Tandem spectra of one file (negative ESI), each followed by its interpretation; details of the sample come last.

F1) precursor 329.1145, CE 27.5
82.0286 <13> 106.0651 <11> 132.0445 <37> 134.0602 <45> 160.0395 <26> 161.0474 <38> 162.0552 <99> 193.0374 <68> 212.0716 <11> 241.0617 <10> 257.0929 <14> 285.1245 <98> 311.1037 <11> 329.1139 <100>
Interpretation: Mass differences fit H2O to 311.1037, CO2 to 285.1245.

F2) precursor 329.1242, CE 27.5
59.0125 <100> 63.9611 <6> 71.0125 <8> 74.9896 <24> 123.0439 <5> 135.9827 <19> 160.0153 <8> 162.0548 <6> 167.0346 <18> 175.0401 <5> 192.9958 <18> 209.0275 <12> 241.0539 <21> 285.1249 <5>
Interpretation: C15H21O8-; most likely C15H22O8 as [M-H]-. No structure assigned.

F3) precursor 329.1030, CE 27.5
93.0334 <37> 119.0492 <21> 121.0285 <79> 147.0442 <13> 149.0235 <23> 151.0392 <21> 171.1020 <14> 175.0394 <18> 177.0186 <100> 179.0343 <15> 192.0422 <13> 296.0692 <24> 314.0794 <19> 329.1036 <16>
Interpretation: C18H17O6-; most likely C18H18O6 as [M-H]-. No structure assigned.

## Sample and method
Study organism: Artocarpus heterophyllus
MS platform: Q Exactive
Dataset: Reference metabolome of Artocarpus heterophyllus, several tissues, redundant spectra removed
